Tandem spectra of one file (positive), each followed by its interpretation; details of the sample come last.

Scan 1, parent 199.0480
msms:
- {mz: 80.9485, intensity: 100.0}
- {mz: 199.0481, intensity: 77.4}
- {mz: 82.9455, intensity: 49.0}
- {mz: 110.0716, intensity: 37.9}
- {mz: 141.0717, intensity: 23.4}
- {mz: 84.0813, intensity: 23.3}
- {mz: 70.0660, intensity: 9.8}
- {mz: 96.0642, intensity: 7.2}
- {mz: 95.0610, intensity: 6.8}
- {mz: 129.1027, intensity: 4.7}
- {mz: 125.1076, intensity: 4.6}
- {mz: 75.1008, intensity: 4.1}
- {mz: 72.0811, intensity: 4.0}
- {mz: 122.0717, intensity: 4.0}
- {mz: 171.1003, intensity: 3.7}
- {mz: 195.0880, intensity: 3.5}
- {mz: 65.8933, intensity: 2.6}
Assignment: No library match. No formula scored well. Fragments with one fitting formula: 110.0716 C5H8N3+, 95.0610 C5H7N2+. Retention 18 s.

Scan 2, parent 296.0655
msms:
- {mz: 104.1075, intensity: 100.0, ion: "C5H14NO+ choline"}
- {mz: 296.0660, intensity: 60.4, ion: "C8H20KNO6P+ precursor"}
- {mz: 169.9860, intensity: 59.1}
- {mz: 236.9925, intensity: 36.0, ion: "C5H11KO6P+ (loss of C3H9N)"}
- {mz: 164.9302, intensity: 31.1}
- {mz: 86.0970, intensity: 23.7, ion: "C5H12N+"}
- {mz: 160.0336, intensity: 12.0}
- {mz: 159.0278, intensity: 8.6}
- {mz: 168.9640, intensity: 6.8}
- {mz: 228.0376, intensity: 4.8}
- {mz: 180.9040, intensity: 4.4}
- {mz: 176.0411, intensity: 4.4}
- {mz: 140.0682, intensity: 3.6}
- {mz: 180.0037, intensity: 2.8}
- {mz: 60.0815, intensity: 2.8}
- {mz: 120.0035, intensity: 2.6}
- {mz: 71.0734, intensity: 2.5}
- {mz: 227.9445, intensity: 2.3}
Assignment: [M+K]+ of C8H20NO6P, probably Glycero-3-phosphocholine, C[N+](C)(C)CCOP(=O)([O-])OCC(O)CO. Retention 18 s.
Chance of each structure for C8H20NO6P [M+K]+: Glycero-3-phosphocholine, C[N+](C)(C)CCOP(=O)([O-])OCC(O)CO 76%; something else 24%

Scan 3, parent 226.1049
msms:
- {mz: 137.0461, intensity: 100.0}
- {mz: 167.0317, intensity: 29.3, ion: "C6H8NaO4+ (loss of C3H9N)"}
- {mz: 84.0814, intensity: 19.8, ion: "C5H10N+"}
- {mz: 112.0509, intensity: 19.1}
- {mz: 127.0126, intensity: 18.9}
- {mz: 209.0544, intensity: 13.7}
- {mz: 165.9879, intensity: 9.3}
- {mz: 110.0715, intensity: 8.9}
- {mz: 129.1024, intensity: 7.1}
- {mz: 74.0608, intensity: 6.7, ion: "C3H8NO+"}
- {mz: 136.0484, intensity: 6.2}
- {mz: 181.0592, intensity: 6.2}
- {mz: 70.0659, intensity: 5.8, ion: "C4H8N+"}
- {mz: 226.1054, intensity: 5.5, ion: "C9H17NNaO4+ precursor"}
- {mz: 209.1293, intensity: 5.4}
- {mz: 84.0450, intensity: 4.9, ion: "C4H6NO+"}
- {mz: 56.0503, intensity: 4.6, ion: "C3H6N+"}
- {mz: 85.0847, intensity: 4.6}
- {mz: 193.9310, intensity: 4.3}
- {mz: 188.9249, intensity: 4.2}
- {mz: 117.9879, intensity: 3.7}
- {mz: 95.0611, intensity: 3.6}
- {mz: 154.0584, intensity: 3.5}
- {mz: 208.0719, intensity: 3.4}
- {mz: 90.0557, intensity: 3.4}
- {mz: 184.9699, intensity: 3.3}
- {mz: 180.0770, intensity: 3.2}
- {mz: 150.0143, intensity: 3.1}
- {mz: 174.9856, intensity: 3.0}
- {mz: 165.0271, intensity: 2.9}
- {mz: 190.0613, intensity: 2.7}
- {mz: 211.9406, intensity: 2.6}
- {mz: 156.9749, intensity: 2.6}
- {mz: 191.0448, intensity: 2.4}
- {mz: 213.9965, intensity: 2.2}
- {mz: 104.9927, intensity: 2.2}
Assignment: [M+Na]+ of C9H17NO4, probably Acetylcarnitine, CC(=O)OC(CC(=O)O)C[N+](C)(C)C. This scan alone may not settle the call. Retention 19 s.
Chance of each structure for C9H18NO4 [M+Na]+: Acetylcarnitine, CC(=O)OC(CC(=O)O)C[N+](C)(C)C 73%; something else 27%

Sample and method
Organism or sample type: Mus musculus
Mass spectrometer: Q Exactive Plus
Extract: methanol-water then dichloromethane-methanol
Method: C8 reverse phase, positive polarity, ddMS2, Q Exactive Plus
Health: healthy
Material: lung tissue
Treatment: uninfected control
Latitude and longitude as deposited: 35.19 N, 97.44 W
Dataset: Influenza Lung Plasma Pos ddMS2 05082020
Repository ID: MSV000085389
